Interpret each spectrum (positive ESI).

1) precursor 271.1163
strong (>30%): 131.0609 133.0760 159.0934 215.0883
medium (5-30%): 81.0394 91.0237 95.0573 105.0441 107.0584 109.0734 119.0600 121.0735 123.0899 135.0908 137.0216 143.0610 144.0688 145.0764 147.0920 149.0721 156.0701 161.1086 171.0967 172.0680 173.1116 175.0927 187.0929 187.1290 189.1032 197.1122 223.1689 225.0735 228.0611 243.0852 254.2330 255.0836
Mass differences fit C2H4 to 243.0852, C2H6O to 225.0735. By mass alone: 147.0920 C9H11N2+, 119.0600 C7H7N2+, 105.0441 C6H5N2+. Formula: undetermined. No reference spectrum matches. Eluted at 4.3 min.

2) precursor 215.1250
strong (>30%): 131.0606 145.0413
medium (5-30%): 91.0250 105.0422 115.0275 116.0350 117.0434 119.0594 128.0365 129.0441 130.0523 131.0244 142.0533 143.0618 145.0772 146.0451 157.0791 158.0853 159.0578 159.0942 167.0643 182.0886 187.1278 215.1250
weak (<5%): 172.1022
Formula: undetermined. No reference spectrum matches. Eluted at 4.5 min.

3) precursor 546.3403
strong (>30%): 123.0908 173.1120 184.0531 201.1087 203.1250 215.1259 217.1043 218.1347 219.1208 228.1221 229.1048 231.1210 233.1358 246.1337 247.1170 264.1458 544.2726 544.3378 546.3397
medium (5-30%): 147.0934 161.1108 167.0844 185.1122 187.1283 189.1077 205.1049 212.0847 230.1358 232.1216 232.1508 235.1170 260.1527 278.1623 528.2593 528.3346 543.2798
By mass alone: 123.0908 C7H11N2+. Formula: undetermined. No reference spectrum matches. Eluted at 4.8 min.

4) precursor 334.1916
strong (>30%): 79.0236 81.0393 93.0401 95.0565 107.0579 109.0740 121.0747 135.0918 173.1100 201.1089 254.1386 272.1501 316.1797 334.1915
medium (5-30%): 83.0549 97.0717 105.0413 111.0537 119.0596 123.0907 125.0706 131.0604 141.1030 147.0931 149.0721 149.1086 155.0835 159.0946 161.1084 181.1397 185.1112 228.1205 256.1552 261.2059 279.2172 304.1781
Mass differences fit H2O to 316.1797. By mass alone: 141.1030 C7H13N2O+, 135.0918 C8H11N2+, 119.0596 C7H7N2+. Formula: undetermined. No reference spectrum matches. Eluted at 4.3 min.

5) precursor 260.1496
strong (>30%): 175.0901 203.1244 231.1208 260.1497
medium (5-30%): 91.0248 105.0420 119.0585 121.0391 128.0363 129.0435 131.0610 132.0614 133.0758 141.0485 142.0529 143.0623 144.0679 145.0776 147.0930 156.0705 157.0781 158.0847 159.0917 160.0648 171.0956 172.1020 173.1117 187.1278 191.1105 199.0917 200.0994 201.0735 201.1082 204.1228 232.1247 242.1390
By mass alone: 159.0917 C10H11N2+. Formula: undetermined. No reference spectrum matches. Eluted at 4.5 min.

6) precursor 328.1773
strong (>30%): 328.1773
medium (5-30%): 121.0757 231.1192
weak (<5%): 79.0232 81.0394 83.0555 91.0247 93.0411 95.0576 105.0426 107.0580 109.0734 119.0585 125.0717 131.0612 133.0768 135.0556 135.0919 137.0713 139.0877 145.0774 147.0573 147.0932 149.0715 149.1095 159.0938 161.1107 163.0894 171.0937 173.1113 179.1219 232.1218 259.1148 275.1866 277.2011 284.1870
Mass differences fit CO2 to 284.1870. By mass alone: 137.0713 C7H9N2O+, 135.0919 C8H11N2+, 125.0717 C6H9N2O+, 121.0757 C7H9N2+. Formula: undetermined. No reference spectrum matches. Eluted at 4.5 min.

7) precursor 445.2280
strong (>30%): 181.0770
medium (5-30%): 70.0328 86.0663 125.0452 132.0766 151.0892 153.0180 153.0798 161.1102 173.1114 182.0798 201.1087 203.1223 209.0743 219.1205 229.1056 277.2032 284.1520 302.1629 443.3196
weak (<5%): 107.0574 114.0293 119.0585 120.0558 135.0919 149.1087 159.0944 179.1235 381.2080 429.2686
Candidate ion formulas, none certain: C23H33N4O3S+, score 0.31. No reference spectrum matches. Eluted at 4.4 min.

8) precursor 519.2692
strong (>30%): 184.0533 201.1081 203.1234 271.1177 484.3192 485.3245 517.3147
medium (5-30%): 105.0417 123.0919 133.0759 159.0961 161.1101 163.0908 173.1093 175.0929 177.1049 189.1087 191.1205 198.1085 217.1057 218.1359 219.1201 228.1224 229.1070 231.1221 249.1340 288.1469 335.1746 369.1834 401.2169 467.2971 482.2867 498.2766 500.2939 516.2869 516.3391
By mass alone: 123.0919 C7H11N2+. Formula: undetermined. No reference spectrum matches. Eluted at 4.3 min.

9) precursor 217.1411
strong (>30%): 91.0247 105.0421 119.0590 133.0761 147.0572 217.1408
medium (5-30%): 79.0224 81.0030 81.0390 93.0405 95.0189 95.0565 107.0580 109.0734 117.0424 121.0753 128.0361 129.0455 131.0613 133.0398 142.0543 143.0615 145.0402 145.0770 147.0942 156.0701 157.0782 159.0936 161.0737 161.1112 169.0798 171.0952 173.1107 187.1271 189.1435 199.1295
Mass differences fit H2O to 199.1295. By mass alone: 121.0753 C7H9N2+. Formula: undetermined. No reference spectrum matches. Eluted at 4.7 min.

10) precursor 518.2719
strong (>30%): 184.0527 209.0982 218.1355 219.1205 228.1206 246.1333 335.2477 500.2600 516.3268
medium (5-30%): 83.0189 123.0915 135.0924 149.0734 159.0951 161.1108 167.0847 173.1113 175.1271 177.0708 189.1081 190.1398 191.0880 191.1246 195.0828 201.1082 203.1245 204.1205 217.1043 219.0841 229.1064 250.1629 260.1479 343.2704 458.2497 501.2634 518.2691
Mass differences fit H2O to 500.2600, C2H4O2 to 458.2497. By mass alone: 123.0915 C7H11N2+. Formula: undetermined. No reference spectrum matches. Eluted at 4.5 min.

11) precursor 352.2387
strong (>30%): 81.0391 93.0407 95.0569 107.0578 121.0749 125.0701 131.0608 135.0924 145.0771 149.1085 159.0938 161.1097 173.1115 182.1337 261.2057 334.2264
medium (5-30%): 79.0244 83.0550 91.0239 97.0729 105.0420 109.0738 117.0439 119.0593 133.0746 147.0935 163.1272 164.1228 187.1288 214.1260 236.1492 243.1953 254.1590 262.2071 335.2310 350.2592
Mass differences fit H2O to 334.2264. By mass alone: 117.0439 C7H5N2+. Formula: undetermined. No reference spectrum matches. Eluted at 4.8 min.

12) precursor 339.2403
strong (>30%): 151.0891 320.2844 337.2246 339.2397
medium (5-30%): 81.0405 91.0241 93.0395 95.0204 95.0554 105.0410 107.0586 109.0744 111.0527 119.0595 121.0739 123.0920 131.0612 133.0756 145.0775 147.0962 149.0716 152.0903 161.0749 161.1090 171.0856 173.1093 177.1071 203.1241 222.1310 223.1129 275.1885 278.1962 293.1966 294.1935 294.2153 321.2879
Mass differences fit C2H6O to 293.1966. By mass alone: 123.0920 C7H11N2+. Formula: undetermined. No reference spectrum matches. Eluted at 4.8 min.

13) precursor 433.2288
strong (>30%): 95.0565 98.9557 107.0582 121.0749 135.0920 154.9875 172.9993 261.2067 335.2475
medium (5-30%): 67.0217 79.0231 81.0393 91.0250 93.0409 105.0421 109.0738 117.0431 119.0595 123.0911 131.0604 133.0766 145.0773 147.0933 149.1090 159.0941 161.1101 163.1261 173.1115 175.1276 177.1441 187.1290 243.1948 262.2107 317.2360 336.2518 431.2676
By mass alone: 135.0920 C8H11N2+, 123.0911 C7H11N2+, 119.0595 C7H7N2+. Formula: undetermined. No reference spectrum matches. Eluted at 4.8 min.

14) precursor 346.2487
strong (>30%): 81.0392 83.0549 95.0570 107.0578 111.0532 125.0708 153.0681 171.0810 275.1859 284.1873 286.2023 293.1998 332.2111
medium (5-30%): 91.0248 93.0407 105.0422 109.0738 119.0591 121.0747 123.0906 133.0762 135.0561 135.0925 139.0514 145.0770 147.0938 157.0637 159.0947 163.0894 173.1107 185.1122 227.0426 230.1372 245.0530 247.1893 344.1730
Formula: undetermined. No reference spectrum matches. Eluted at 4.3 min.

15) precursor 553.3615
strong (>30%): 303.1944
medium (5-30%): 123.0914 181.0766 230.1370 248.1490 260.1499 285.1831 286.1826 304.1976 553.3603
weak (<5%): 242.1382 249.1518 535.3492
Best ion formula, uncertain: C28H49N4O7+. (p = 0.57). Eluted at 4.5 min.
Annotated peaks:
  m/z 123.0914 C7H11N2+
  m/z 181.0766 C12H9N2+
  m/z 242.1382 C12H20NO4+
  m/z 248.1490 C11H22NO5+
  m/z 260.1499 C12H22NO5+
  m/z 285.1831 C17H23N3O+•
  m/z 303.1944 C19H27O3+
  m/z 535.3492 C28H47N4O6+
  m/z 553.3603 C28H49N4O7+ (precursor)

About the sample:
Source given for the study: Several mushrooms species
Mass spectrometer: impact HD
Sample: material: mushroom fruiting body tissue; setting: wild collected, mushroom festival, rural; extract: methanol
Project: Mount Pisgah Mushrooms 2019 Samples
